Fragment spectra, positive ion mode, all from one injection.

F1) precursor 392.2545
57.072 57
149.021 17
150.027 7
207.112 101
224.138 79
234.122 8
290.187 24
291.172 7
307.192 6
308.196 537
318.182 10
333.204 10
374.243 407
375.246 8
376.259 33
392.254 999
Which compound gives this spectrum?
Ion C21H34N3O4+, likely [M+H]+ of C21H33N3O4; structure open. Confidence 0.74. Retention 46 s.
Structure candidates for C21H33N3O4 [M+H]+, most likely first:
- CC(C)(C)C(=O)Nc1cc(NC(=O)C(C)(C)C)c(O)c(NC(=O)C(C)(C)C)c1 (in silico): 0.19
- none of these: 0.81
Annotated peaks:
- m/z 207.112 C11H15N2O2+
- m/z 224.138 C11H18N3O2+
- m/z 308.196 C16H26N3O3+
- m/z 374.243 C21H32N3O3+
- m/z 392.254 precursor

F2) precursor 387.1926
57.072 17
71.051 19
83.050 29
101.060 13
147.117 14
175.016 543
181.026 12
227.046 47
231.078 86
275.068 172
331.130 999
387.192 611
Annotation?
Best ion formula, uncertain: C21H27N2O5+. Confidence 0.75. Retention 44 s.
Annotated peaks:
- m/z 227.046 C12H7N2O3+
- m/z 275.068 C13H11N2O5+
- m/z 331.130 C17H19N2O5+
- m/z 387.192 precursor

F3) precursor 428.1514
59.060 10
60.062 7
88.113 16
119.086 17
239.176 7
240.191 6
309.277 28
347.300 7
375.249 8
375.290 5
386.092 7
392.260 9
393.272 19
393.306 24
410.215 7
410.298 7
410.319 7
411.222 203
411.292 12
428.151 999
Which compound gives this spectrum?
Small ions: 119.086 C9H11+, 88.113 C5H14N+, 59.060 C2H7N2+. Retention 46 s.

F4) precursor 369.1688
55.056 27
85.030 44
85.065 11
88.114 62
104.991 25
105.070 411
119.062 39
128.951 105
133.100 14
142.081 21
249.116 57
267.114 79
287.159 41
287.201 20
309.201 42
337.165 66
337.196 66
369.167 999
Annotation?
Best ion formula, uncertain: C22H25O5+. Another ion of the same compound would help confirm this. Retention 35 s.

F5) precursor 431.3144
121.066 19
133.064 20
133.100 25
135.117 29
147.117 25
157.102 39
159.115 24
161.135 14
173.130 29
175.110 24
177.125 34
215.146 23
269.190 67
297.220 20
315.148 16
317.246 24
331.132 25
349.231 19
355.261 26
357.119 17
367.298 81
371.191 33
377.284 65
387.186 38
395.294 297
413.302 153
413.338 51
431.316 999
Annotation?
[M+H]+ of C27H42O4; best candidate, uncertain: CC(CCCC(C)C1CCC2C3C(O)CC4=CC(=O)CCC4(C)C3CCC12C)C(=O)O. Likely class: Steroids and steroid derivatives. Confidence 0.65. Retention 49 s.
Structure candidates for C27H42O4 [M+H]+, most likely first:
- CC(CCCC(C)C1CCC2C3C(O)CC4=CC(=O)CCC4(C)C3CCC12C)C(=O)O: 0.65
- CC(CCCC(C)C1CCC2C3CCC4CC(=O)C=C(O)C4(C)C3CCC12C)C(=O)O: 0.03
- none of these: 0.32
Annotated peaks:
- m/z 133.064 C9H9O+
- m/z 135.117 C10H15+
- m/z 147.117 C11H15+
- m/z 157.102 C12H13+
- m/z 269.190 C19H25O+
- m/z 297.220 C21H29O+
- m/z 317.246 C21H33O2+
- m/z 355.261 C24H35O2+
- m/z 367.298 C26H39O+
- m/z 377.284 C27H37O+
- m/z 395.294 C27H39O2+
- m/z 413.302 C27H41O3+
- m/z 431.316 precursor

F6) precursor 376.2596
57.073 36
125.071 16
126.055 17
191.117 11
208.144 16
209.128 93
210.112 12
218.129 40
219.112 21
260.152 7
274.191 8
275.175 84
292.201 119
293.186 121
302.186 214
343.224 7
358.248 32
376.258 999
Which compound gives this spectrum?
[M+H]+ of C21H33N3O3; best candidate, uncertain: CC(C)(C)C(=O)Nc1cc(NC(=O)C(C)(C)C)cc(NC(=O)C(C)(C)C)c1. Likely class: Benzene and substituted derivatives. Confidence 0.70. Retention 33 s.
Structure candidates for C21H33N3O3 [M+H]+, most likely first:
- CC(C)(C)C(=O)Nc1cc(NC(=O)C(C)(C)C)cc(NC(=O)C(C)(C)C)c1: 0.70
- none of these: 0.30
Annotated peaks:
- m/z 125.071 C6H9N2O+
- m/z 126.055 C6H8NO2+
- m/z 191.117 C11H15N2O+
- m/z 208.144 C11H18N3O+
- m/z 209.128 C11H17N2O2+
- m/z 210.112 C11H16NO3+
- m/z 218.129 C12H16N3O+
- m/z 219.112 C12H15N2O2+
- m/z 275.175 C16H23N2O2+
- m/z 292.201 C16H26N3O2+
- m/z 293.186 C16H25N2O3+
- m/z 302.186 C17H24N3O2+
- m/z 358.248 C21H32N3O2+
- m/z 376.258 precursor

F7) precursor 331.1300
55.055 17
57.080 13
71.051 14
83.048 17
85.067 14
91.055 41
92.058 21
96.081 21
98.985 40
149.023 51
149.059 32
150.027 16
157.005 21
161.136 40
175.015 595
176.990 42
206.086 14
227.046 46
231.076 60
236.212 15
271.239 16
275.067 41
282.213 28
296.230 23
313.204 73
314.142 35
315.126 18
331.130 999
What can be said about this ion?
Tentative formulas, best first: C15H24O6P+, score 0.49. Small ions: 91.055 C7H7+. Retention 48 s.

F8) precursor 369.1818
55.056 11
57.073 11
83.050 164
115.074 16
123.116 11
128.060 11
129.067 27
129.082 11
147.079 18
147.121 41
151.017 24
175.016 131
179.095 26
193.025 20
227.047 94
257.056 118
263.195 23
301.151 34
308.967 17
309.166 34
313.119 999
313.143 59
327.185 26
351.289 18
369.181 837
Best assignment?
Best ion formula, uncertain: C21H25N2O4+. Confidence 0.73. Retention 48 s.
Annotated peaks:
- m/z 83.050 C5H7O+
- m/z 257.056 C13H9N2O4+
- m/z 313.119 C17H17N2O4+
- m/z 313.143 C19H21O4+
- m/z 369.181 precursor

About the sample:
Organism or sample type: Homo sapiens
Study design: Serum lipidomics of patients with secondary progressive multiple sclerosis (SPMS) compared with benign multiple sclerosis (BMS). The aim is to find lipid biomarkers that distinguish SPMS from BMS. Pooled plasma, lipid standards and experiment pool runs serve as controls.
Preparation in this study: Serum lipid extraction.
Sample metadata: material: serum; clinical group: secondary progressive multiple sclerosis; method: LC-QTOF positive mode
Title: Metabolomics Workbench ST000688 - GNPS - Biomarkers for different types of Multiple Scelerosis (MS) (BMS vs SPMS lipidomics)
Keywords: Metabolomics Workbench, ST000688, MS analysis
MassIVE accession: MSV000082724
